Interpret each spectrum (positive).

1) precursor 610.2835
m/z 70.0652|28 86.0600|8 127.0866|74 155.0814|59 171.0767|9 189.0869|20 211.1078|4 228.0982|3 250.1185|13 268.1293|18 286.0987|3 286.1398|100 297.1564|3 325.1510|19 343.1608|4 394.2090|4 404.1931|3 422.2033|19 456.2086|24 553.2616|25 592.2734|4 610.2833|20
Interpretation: Tentatively NCC(=O)N1CCCC1C(=O)N1CC(O)CC1C(=O)NCC(=O)N1CCCC1C(=O)N1CC(O)CC1C(=O)NCC(=O)O or a related isomer (C26H39N7O10, [M+H]+). Confidence 0.62. Observed at 1.8 min. CE 30.
Assigned peaks: 610.2833 C26H40N7O10+ precursor; 553.2616 C24H37N6O9+ loss of C2H3NO; 456.2086 C19H30N5O8+; 422.2033 C19H28N5O6+; 343.1608 C14H23N4O6+; 325.1510 C14H21N4O5+; 286.1398 C12H20N3O5+; 268.1293 C12H18N3O4+; 250.1185 C12H16N3O3+; 211.1078 C10H15N2O3+; 189.0869 C7H13N2O4+; 171.0767 C7H11N2O3+; 155.0814 C7H11N2O2+; 127.0866 C6H11N2O+; 86.0600 C4H8NO+; 70.0652 C4H8N+
Possible structures for C26H39N7O10 [M+H]+ (probability): NCC(=O)N1CCCC1C(=O)N1CC(O)CC1C(=O)NCC(=O)N1CCCC1C(=O)N1CC(O)CC1C(=O)NCC(=O)O, p=62%; none of these, p=38%

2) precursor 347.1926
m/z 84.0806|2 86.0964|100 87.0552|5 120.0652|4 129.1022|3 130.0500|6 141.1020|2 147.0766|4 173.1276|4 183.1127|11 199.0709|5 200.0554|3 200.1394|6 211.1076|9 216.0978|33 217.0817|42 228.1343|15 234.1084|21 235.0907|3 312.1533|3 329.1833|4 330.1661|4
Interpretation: Tentatively Ile-Asn-Thr, CCC(C)C(N)C(=O)NC(CC(N)=O)C(=O)NC(C(=O)O)C(C)O or a related isomer (C14H26N4O6, [M+H]+). Class: Polypeptides. Confidence 0.52. Observed at 1.8 min. CE 30.
Assigned peaks: 234.1084 C8H16N3O5+; 228.1343 C10H18N3O3+; 217.0817 C8H13N2O5+; 216.0978 C8H14N3O4+; 211.1076 C10H15N2O3+; 200.1394 C9H18N3O2+; 199.0709 C8H11N2O4+; 183.1127 C9H15N2O2+; 173.1276 C8H17N2O2+; 147.0766 C5H11N2O3+; 130.0500 C5H8NO3+; 120.0652 C4H10NO3+; 87.0552 C3H7N2O+; 86.0964 C5H12N+
Possible structures for C14H26N4O6 [M+H]+ (probability): Ile-Asn-Thr, CCC(C)C(N)C(=O)NC(CC(N)=O)C(=O)NC(C(=O)O)C(C)O, p=42%; Leu-Asn-Thr, CC(C)CC(N)C(=O)NC(CC(N)=O)C(=O)NC(C(=O)O)C(C)O, p=7%; none of these, p=51%

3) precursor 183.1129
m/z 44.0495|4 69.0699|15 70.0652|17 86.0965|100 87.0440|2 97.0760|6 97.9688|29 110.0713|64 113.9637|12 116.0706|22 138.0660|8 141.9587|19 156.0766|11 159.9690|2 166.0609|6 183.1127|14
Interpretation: Best ion formula, uncertain: C9H15N2O2+. Another ion of the same compound would help confirm this. Confidence 0.88. The spectrum may be mixed. Observed at 1.8 min. CE 30.
Assigned peaks: 183.1127 C9H15N2O2+ precursor; 116.0706 C5H10NO2+ loss of C4H5N; 97.0760 C5H9N2+ loss of C4H6O2; 86.0965 C5H12N+ loss of C4H3NO2; 70.0652 C4H8N+; 69.0699 C5H9+; 44.0495 C2H6N+

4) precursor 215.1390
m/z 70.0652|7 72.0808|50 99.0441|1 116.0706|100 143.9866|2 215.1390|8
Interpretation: Likely Valylproline, CC(C)C(N)C(=O)N1CCCC1C(=O)O or a close isomer (C10H18N2O3, [M+H]+). Class: Carboxylic acids and derivatives. Confidence 0.77. Observed at 1.7 min. CE 30.
Assigned peaks: 215.1390 C10H19N2O3+ precursor; 116.0706 C5H10NO2+ loss of C5H9NO; 72.0808 C4H10N+; 70.0652 C4H8N+
Possible structures for C10H18N2O3 [M+H]+ (probability): Valylproline, CC(C)C(N)C(=O)N1CCCC1C(=O)O, p=77%; none of these, p=23%

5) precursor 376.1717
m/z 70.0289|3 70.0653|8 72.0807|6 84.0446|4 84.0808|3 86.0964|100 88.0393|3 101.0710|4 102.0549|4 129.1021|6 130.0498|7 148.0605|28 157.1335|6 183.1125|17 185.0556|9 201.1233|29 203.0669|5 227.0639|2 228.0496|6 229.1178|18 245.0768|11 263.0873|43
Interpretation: Tentatively Ile-Asp-Glu, CCC(C)C(N)C(=O)NC(CC(=O)O)C(=O)NC(CCC(=O)O)C(=O)O or a related isomer (C15H25N3O8, [M+H]+). Class: Polypeptides. Confidence 0.52. Observed at 1.8 min. CE 30.
Assigned peaks: 263.0873 C9H15N2O7+; 245.0768 C9H13N2O6+; 229.1178 C10H17N2O4+; 228.0496 C9H10NO6+; 203.0669 C7H11N2O5+; 201.1233 C9H17N2O3+; 185.0556 C7H9N2O4+; 183.1125 C9H15N2O2+; 157.1335 C8H17N2O+; 148.0605 C5H10NO4+; 130.0498 C5H8NO3+; 129.1021 C6H13N2O+; 101.0710 C4H9N2O+; 86.0964 C5H12N+; 72.0807 C4H10N+; 70.0653 C4H8N+
Possible structures for C15H25N3O8 [M+H]+ (probability): Ile-Asp-Glu, CCC(C)C(N)C(=O)NC(CC(=O)O)C(=O)NC(CCC(=O)O)C(=O)O, p=38%; Leu-Asp-Glu, CC(C)CC(N)C(=O)NC(CC(=O)O)C(=O)NC(CCC(=O)O)C(=O)O, p=5%; none of these, p=57%

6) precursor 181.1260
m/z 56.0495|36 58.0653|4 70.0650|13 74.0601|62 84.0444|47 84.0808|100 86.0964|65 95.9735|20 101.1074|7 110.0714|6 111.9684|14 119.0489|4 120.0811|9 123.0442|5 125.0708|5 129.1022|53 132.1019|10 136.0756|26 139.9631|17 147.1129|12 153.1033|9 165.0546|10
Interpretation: Unassigned. Observed at 1.8 min. CE 30.

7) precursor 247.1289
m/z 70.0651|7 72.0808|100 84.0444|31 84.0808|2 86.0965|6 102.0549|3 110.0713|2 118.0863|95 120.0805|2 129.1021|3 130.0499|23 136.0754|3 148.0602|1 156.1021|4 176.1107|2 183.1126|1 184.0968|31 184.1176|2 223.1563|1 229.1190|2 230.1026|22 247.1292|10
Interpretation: Likely gamma-glutamylvaline, CC(C)C(NC(=O)CCC(N)C(=O)O)C(=O)O (C10H18N2O5, [M+H]+). Class: Carboxylic acids and derivatives. Confidence 0.70. Observed at 1.7 min. CE 30.
Assigned peaks: 247.1292 C10H19N2O5+ precursor; 230.1026 C10H16NO5+ loss of NH3; 184.0968 C9H14NO3+ loss of CH5NO2; 130.0499 C5H8NO3+ (piece *C(=O)CCC(N)C(=O)O); 118.0863 C5H12NO2+ (piece *NC(C(=O)O)C(C)C); 86.0965 C5H12N+; 84.0444 C4H6NO+; 72.0808 C4H10N+ valine immonium; 70.0651 C4H8N+
Possible structures for C10H18N2O5 [M+H]+ (probability): gamma-glutamylvaline, CC(C)C(NC(=O)CCC(N)C(=O)O)C(=O)O, p=70%; 2-amino-5-[[(1S)-1-carboxybutyl]amino]-5-oxopentanoic acid, CCCC(NC(=O)CCC(N)C(=O)O)C(=O)O, p=4%; none of these, p=26%

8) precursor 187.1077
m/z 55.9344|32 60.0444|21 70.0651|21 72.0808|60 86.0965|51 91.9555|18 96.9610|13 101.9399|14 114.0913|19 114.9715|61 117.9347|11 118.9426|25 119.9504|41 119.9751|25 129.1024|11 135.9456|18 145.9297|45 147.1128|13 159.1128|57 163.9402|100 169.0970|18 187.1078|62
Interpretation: Best ion formula, uncertain: C8H15N2O3+. May be an in-source fragment. Much of the strong signal is not assigned to this ion. The spectrum may be mixed. Observed at 1.7 min. CE 30.

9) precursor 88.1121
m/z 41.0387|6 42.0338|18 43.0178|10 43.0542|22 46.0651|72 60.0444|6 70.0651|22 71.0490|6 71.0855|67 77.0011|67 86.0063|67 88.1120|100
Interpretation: Likely formula C5H13N ([M+H]+, ion C5H14N+). The spectrum may be mixed. Observed at 1.8 min. CE 30.

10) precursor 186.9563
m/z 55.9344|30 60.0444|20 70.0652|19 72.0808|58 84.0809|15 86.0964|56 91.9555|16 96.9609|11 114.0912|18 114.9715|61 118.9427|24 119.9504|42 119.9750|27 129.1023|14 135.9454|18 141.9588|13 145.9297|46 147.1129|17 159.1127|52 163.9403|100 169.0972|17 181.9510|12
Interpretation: Reads as inorganic or metal-containing ion. Confidence 0.80. Observed at 1.7 min. CE 30.

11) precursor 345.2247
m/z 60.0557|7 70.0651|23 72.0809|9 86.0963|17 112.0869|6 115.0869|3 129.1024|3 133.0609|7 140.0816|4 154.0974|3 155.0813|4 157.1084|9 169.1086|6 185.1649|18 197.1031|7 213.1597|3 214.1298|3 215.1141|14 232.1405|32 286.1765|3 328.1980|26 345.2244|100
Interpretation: Tentatively Arg-Gly-Ile, CCC(C)C(NC(=O)CNC(=O)C(N)CCCN=C(N)N)C(=O)O or a related isomer (C14H28N6O4, [M+H]+). Confidence 0.51. Observed at 1.8 min. CE 30.
Assigned peaks: 345.2244 C14H29N6O4+ precursor; 328.1980 C14H26N5O4+ loss of NH3; 286.1765 C13H24N3O4+ loss of CH5N3; 232.1405 C8H18N5O3+; 215.1141 C8H15N4O3+; 214.1298 C8H16N5O2+; 213.1597 C11H21N2O2+; 197.1031 C8H13N4O2+; 185.1649 C10H21N2O+; 169.1086 C7H13N4O+; 157.1084 C6H13N4O+; 155.0813 C7H11N2O2+; 154.0974 C7H12N3O+; 140.0816 C6H10N3O+; 133.0609 C4H9N2O3+; 129.1024 C6H13N2O+; 115.0869 C5H11N2O+; 112.0869 C5H10N3+; 86.0963 C5H12N+; 72.0809 C4H10N+; 70.0651 C4H8N+
Possible structures for C14H28N6O4 [M+H]+ (probability): Arg-Gly-Ile, CCC(C)C(NC(=O)CNC(=O)C(N)CCCN=C(N)N)C(=O)O, p=8%; Arg-Gly-Leu, CC(C)CC(NC(=O)CNC(=O)C(N)CCCN=C(N)N)C(=O)O, p=3%; none of these, p=89%

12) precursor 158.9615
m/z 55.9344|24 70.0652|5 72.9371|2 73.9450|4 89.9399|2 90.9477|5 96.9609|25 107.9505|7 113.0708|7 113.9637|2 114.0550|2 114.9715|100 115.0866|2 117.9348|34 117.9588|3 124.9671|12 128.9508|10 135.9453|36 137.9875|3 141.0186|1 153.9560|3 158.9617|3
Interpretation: Reads as inorganic or metal-containing ion. Confidence 0.80. Observed at 1.8 min. CE 30.

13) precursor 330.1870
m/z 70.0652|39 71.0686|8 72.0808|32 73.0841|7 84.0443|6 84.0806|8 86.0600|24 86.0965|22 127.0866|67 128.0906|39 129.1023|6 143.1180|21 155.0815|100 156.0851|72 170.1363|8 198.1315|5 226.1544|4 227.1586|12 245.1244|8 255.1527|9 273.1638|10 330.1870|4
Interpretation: Small ions: 129.1023 C6H13N2O+, 127.0866 C6H11N2O+, 86.0965 C5H12N+, 86.0600 C4H8NO+, 84.0806 C5H10N+, 84.0443 C4H6NO+, 72.0808 C4H10N+, 70.0652 C4H8N+. Observed at 1.8 min. CE 30.

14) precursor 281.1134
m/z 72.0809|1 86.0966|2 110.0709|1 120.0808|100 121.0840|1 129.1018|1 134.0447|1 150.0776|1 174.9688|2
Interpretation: Tentatively H-phe-asp-oh, NC(Cc1ccccc1)C(=O)NC(CC(=O)O)C(=O)O or a related isomer (C13H16N2O5, [M+H]+). Class: Carboxylic acids and derivatives. Confidence 0.69. Observed at 1.8 min. CE 30.
Assigned peaks: 120.0808 C8H10N+
Possible structures for C13H16N2O5 [M+H]+ (probability): H-phe-asp-oh, NC(Cc1ccccc1)C(=O)NC(CC(=O)O)C(=O)O, p=69%; none of these, p=31%

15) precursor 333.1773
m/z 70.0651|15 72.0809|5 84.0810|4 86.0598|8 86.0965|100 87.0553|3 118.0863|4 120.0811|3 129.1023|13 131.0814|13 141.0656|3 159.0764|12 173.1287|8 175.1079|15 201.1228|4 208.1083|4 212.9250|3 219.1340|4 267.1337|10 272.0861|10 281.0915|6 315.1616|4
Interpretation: Likely formula C13H24N4O6 ([M+H]+, ion C13H25N4O6+). Confidence 0.90. Observed at 1.8 min. CE 30.
Assigned peaks: 219.1340 C9H19N2O4+; 201.1228 C9H17N2O3+; 175.1079 C7H15N2O3+; 173.1287 C8H17N2O2+; 159.0764 C6H11N2O3+; 131.0814 C5H11N2O2+; 129.1023 C6H13N2O+; 118.0863 C5H12NO2+; 86.0965 C5H12N+; 86.0598 C4H8NO+; 84.0810 C5H10N+; 72.0809 C4H10N+; 70.0651 C4H8N+

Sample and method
Organism or sample type: Lacticaseibacillus casei
Acquired on: Thermo Orbitrap Exploris 120
Genotype: evolved strain
Time: 2 hours
Method: positive ion mode, reversed phase
Medium: MRS
Treatment: hydrogen peroxide oxidative stress
Material: bacterial cells
Dose: 1.5 mM
Project: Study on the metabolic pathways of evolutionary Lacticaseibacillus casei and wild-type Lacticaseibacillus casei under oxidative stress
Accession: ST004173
